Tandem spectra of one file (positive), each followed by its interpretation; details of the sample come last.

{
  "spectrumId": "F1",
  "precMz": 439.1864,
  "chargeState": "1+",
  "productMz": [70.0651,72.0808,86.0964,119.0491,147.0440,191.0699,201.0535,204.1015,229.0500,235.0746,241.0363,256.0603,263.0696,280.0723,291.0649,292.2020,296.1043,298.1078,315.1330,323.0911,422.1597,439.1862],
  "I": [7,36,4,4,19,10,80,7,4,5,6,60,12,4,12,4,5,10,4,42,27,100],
  "ion": ["C4H8N+","C4H10N+","C5H12N+","C8H7O+","C9H7O2+","C11H11O3+","","C12H14NO2+","C13H9O4+","C16H11O2+","","C14H10NO4+ (loss of C10H17NO2)","C17H11O3+ (loss of C7H16N2O3)","","C18H11O4+ (loss of C6H16N2O2)","","","C17H16NO4+ (loss of C7H11NO2)","C17H19N2O4+ (loss of C7H8O2)","C19H15O5+ (loss of C5H12N2O)","C24H24NO6+ (loss of NH3)","C24H27N2O6+ precursor"]
}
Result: Ion C24H27N2O6+, likely [M+H]+ of C24H26N2O6; structure open. This scan alone may not settle the call. Confidence 0.81. RT = 241 s

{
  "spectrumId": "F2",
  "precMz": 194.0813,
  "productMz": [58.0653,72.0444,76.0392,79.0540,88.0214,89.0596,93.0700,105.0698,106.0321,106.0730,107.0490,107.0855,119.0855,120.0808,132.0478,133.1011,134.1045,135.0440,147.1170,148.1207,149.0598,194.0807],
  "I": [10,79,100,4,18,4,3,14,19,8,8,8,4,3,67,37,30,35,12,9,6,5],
  "ion": ["C3H8N+ (loss of C7H4O3)","C3H6NO+ (loss of C7H6O2)","C2H6NO2+ (loss of C8H6O)","C6H7+ (loss of C4H5NO3)","","C4H9O2+ (loss of C6H3NO)","","C8H9+ (loss of C2H3NO3)","","","C7H7O+ (loss of C3H5NO2)","C8H11+ (loss of C2HNO3)","C9H11+ (loss of CHNO3)","","","","","C8H7O2+ (loss of C2H5NO)","","","C9H9O2+ (loss of CH3NO)","C10H12NO3+ precursor"]
}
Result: [M+H]+ of C10H11NO3; best candidate, uncertain: Phenylacetylglycine, O=C(O)CNC(=O)Cc1ccccc1. This scan alone may not settle the call. Confidence 0.69. RT = 240 s.
Chance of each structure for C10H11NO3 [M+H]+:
  Phenylacetylglycine, O=C(O)CNC(=O)Cc1ccccc1 69%
  none of these 31%

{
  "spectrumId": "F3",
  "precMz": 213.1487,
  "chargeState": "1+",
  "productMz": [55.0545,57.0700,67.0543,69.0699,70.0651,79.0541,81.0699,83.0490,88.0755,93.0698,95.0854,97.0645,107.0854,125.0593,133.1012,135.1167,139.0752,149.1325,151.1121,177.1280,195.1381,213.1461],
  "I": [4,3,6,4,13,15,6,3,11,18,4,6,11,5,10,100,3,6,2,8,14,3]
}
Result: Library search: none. Formula: undetermined. Neutral losses: H2O to 195.1381. Small ions: 149.1325 C11H17+, 135.1167 C10H15+, 107.0854 C8H11+, 97.0645 C6H9O+, 93.0698 C7H9+, 81.0699 C6H9+, 79.0541 C6H7+, 67.0543 C5H7+. RT = 242 s

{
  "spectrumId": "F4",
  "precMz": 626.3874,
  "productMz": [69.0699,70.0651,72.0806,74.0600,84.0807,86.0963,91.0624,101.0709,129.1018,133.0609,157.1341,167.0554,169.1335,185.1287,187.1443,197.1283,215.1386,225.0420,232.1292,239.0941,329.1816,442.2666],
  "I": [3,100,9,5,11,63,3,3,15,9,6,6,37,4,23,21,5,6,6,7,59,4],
  "ion": ["","C4H8N+","C4H10N+","C3H8NO+","C5H10N+","C5H12N+","","","C6H13N2O+","C4H9N2O3+","C8H17N2O+","","C9H17N2O+","","C9H19N2O2+","C10H17N2O2+","C10H19N2O3+","","C9H18N3O4+","","C14H25N4O5+",""]
}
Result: Tentative composition C29H52N7O8+. This scan alone may not settle the call. Confidence 0.70. RT = 248 s

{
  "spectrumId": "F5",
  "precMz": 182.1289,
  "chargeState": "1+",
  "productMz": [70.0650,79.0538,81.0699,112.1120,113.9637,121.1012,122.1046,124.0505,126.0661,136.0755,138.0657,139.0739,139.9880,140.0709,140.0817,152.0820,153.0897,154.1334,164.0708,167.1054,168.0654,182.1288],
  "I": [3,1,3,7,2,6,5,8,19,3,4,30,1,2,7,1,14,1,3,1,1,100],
  "ion": ["C4H8N+ (loss of C5H8N2O)","C6H7+ (loss of C3H9N3O)","C6H9+ (loss of C3H7N3O)","C7H14N+ (loss of C2H2N2O)","","","","C5H6N3O+ (loss of C4H10)","C5H8N3O+ (loss of C4H8)","C8H10NO+ (loss of CH6N2)","C6H8N3O+ (loss of C3H8)","C6H9N3O+•","","","C6H10N3O+ (loss of C3H6)","C7H10N3O+ (loss of C2H6)","C7H11N3O+•","C8H16N3+ (loss of CO)","","","","C9H16N3O+ precursor"]
}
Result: Ion C9H16N3O+, likely [M+H]+ of C9H15N3O; structure open. Confidence 0.88. RT = 239 s

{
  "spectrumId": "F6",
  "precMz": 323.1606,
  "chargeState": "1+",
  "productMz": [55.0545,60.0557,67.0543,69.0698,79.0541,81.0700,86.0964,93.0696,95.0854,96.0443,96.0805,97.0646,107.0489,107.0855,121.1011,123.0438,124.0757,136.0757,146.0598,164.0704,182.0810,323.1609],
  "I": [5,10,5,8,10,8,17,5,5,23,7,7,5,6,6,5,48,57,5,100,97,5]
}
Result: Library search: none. Formula candidates: C16H23N2O5+ (score 0.30, explains 96%). Small ions: 136.0757 C8H10NO+, 124.0757 C7H10NO+, 123.0438 C7H7O2+, 121.1011 C9H13+, 107.0855 C8H11+, 97.0646 C6H9O+, 96.0805 C6H10N+, 96.0443 C5H6NO+, 93.0696 C7H9+, 86.0964 C5H12N+, 81.0700 C6H9+, 79.0541 C6H7+, 69.0698 C5H9+, 55.0545 C4H7+. RT = 248 s

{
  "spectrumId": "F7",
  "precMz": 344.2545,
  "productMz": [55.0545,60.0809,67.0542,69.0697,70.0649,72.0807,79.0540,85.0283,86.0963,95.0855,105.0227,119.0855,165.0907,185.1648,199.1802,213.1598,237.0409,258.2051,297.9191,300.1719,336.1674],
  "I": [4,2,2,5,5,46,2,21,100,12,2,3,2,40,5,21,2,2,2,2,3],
  "ion": ["C4H7+","","","C5H9+","C4H8N+","C4H10N+","","C4H5O2+","C5H12N+","C7H11+","","","","C10H21N2O+ (loss of C7H13NO3)","C11H23N2O+ (loss of C6H11NO3)","C11H21N2O2+ (loss of C6H13NO2)","","","","",""]
}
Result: Tentatively Val-Leu-Ile, CCC(C)C(NC(=O)C(CC(C)C)NC(=O)C(N)C(C)C)C(=O)O or a related isomer (C17H33N3O4, [M+H]+). Class: Polypeptides. Confidence 0.51. RT = 248 s.
Chance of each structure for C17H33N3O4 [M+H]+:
  Val-Ile-Ile, CCC(C)C(NC(=O)C(NC(=O)C(N)C(C)C)C(C)CC)C(=O)O 6%
  Val-Ile-Leu, CCC(C)C(NC(=O)C(N)C(C)C)C(=O)NC(CC(C)C)C(=O)O 4%
  Val-Leu-Ile, CCC(C)C(NC(=O)C(CC(C)C)NC(=O)C(N)C(C)C)C(=O)O 3%
  none of these 87%

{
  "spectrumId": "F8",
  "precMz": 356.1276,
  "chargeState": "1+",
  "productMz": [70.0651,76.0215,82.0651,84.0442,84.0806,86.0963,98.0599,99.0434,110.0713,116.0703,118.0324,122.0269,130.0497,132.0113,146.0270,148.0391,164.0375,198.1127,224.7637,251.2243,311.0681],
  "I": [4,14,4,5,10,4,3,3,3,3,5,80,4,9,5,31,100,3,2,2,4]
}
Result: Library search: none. Formula candidates: C15H22N3O5S+ (score 0.35, explains 94%). Small ions: 84.0806 C5H10N+. RT = 243 s

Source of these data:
Sample origin: Mus musculus
Mass spectrometer: Q Exactive
Sample: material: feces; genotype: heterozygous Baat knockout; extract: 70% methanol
Data set: BAAT knockout mouse metabolome
